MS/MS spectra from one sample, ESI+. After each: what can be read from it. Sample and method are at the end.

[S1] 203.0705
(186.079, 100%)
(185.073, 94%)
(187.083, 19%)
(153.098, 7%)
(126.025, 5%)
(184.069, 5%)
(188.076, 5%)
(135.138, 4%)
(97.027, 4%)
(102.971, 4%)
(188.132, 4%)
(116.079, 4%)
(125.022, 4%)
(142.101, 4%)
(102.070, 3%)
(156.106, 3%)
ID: Ion formula probably C12H11O3+. A better scan would help confirm this. Some main peaks are unassigned, so the spectrum may be mixed. Eluted at 608 s.

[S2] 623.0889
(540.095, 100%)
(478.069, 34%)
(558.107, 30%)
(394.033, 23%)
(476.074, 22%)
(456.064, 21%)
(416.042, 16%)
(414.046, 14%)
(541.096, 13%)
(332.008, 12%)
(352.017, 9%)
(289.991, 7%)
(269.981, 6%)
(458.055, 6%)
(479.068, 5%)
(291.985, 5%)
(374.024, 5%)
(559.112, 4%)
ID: Formula candidates: C18H29N2O18P2+ 0.11. Eluted at 536 s.

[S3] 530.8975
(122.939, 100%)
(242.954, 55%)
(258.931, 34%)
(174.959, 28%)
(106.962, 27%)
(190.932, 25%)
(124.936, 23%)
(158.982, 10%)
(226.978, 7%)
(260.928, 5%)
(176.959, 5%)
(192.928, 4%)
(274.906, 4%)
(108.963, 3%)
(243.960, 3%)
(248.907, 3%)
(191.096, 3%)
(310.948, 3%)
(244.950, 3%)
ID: Reads as inorganic or metal-containing ion. A better scan would help confirm this. Eluted at 75 s.

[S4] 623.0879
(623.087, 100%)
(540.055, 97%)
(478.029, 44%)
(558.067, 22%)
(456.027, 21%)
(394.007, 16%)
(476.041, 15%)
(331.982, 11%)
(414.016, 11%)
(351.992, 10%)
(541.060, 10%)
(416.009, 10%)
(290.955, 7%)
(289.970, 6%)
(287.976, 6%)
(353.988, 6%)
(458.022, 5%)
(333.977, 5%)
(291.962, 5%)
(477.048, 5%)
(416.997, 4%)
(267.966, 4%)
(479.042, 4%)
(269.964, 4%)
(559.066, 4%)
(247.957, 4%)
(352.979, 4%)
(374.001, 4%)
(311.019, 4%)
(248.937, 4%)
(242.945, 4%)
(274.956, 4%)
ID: Formula candidates: C18H29N2O18P2+ 0.20. Eluted at 65 s.

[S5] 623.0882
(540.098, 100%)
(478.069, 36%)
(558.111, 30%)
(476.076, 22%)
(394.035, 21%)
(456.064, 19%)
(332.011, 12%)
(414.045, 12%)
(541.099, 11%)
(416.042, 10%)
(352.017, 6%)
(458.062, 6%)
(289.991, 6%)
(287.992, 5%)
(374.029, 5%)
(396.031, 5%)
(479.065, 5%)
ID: Formula candidates: C18H29N2O18P2+ 0.12. Eluted at 600 s.

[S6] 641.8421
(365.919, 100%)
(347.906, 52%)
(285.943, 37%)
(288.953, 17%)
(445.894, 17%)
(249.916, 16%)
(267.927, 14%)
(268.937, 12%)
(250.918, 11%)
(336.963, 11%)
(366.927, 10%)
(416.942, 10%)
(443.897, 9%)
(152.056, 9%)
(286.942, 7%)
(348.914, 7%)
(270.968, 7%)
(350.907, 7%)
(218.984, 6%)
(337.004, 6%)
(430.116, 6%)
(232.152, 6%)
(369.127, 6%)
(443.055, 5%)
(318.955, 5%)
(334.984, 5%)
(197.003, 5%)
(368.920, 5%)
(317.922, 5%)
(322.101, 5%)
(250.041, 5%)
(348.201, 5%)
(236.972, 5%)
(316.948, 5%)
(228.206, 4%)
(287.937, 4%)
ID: Reads as inorganic or metal-containing ion. Eluted at 286 s.

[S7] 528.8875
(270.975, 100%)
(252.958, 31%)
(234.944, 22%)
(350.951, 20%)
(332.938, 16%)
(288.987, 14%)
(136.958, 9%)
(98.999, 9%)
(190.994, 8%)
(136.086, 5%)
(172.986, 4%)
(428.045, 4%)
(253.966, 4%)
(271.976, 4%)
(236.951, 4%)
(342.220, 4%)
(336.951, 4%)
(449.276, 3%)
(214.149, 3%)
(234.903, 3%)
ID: Reads as inorganic or metal-containing ion. Eluted at 278 s.

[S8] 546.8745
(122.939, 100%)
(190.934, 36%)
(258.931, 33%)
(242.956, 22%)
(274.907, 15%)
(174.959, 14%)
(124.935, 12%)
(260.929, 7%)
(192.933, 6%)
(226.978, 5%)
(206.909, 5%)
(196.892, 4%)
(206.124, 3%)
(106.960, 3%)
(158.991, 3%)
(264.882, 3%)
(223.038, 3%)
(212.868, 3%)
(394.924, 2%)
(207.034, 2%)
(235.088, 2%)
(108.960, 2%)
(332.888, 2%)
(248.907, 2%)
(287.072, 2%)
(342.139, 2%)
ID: Reads as inorganic or metal-containing ion. Eluted at 79 s.

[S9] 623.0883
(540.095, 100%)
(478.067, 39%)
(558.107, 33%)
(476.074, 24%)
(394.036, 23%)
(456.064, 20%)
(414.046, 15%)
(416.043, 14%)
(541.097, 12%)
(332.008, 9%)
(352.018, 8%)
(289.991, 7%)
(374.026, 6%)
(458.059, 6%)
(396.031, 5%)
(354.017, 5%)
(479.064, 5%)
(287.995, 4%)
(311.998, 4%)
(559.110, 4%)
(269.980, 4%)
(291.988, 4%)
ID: Formula candidates: C18H29N2O18P2+ 0.09. Eluted at 440 s.

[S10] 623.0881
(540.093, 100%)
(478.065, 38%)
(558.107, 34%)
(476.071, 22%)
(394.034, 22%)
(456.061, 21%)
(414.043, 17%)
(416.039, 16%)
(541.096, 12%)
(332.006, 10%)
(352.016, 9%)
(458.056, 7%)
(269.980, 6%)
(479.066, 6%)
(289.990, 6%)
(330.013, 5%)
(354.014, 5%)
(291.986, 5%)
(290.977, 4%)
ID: Formula candidates: C18H29N2O18P2+ 0.12. Eluted at 125 s.

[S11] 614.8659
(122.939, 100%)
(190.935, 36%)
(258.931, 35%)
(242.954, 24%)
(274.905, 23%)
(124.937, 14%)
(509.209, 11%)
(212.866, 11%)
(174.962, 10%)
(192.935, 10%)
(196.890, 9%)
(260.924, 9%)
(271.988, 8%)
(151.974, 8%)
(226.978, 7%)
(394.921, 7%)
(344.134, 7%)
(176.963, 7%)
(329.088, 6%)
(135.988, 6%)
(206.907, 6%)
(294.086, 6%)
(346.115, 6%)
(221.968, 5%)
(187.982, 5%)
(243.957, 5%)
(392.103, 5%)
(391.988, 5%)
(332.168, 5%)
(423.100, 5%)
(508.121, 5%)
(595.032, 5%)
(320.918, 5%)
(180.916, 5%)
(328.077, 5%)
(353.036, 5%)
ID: Reads as inorganic or metal-containing ion. A better scan would help confirm this. Eluted at 80 s.

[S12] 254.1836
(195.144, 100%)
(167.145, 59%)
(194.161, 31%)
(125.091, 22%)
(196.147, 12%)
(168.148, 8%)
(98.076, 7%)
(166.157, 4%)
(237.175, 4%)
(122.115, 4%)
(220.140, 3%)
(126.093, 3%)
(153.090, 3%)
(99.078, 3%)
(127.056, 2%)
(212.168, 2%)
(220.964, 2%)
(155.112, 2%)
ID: Precursor loses C2H4O2 to 194.161. Eluted at 291 s.

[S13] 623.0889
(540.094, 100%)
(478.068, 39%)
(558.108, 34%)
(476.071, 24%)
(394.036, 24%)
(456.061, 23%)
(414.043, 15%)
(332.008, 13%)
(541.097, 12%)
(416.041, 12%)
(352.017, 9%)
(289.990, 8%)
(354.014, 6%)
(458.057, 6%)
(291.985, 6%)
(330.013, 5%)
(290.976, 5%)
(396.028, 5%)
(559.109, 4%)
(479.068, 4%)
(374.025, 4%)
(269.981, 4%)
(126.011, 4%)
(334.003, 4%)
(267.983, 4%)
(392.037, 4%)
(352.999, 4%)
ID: Formula candidates: C18H29N2O18P2+ 0.09. Eluted at 313 s.

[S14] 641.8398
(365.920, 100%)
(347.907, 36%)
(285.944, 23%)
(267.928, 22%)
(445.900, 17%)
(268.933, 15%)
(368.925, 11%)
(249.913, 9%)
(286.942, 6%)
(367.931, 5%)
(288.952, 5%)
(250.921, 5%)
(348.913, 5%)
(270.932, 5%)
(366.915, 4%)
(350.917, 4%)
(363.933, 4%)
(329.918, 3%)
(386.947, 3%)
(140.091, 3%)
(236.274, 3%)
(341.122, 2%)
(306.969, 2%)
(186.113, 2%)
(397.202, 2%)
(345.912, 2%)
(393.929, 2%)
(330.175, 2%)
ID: Reads as inorganic or metal-containing ion. Eluted at 253 s.

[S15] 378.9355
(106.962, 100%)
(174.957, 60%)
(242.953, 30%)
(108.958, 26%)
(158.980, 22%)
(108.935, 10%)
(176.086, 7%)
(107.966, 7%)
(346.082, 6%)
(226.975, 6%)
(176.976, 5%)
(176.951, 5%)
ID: Reads as inorganic or metal-containing ion. Eluted at 71 s.

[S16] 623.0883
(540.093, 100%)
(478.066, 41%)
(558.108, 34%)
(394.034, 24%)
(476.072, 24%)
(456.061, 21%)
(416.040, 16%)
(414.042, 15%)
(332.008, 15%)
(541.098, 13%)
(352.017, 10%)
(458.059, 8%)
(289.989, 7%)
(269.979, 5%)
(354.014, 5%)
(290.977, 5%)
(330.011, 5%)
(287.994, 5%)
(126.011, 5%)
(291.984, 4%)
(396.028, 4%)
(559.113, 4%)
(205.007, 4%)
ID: Formula candidates: C18H29N2O18P2+ 0.08. Eluted at 218 s.

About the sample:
Species named by the depositors: Colostethus panamansis
Acquired on: maXis
Study design: Bacterial isolates cultured from the skin of Panamanian rocket frogs were extracted and profiled by LC-MS/MS to map metabolites onto a 3D frog model. Isolates come from dorsal and ventral body regions of four frogs. Controls include an R2A medium blank and pure compounds.
Setting: dorsal skin
Medium: R2A broth
Extract: ethyl acetate
Data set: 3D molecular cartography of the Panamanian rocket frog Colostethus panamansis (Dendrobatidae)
Tags: Colostethus panamansis, 3D molecular cartography, skin-associated bacteria
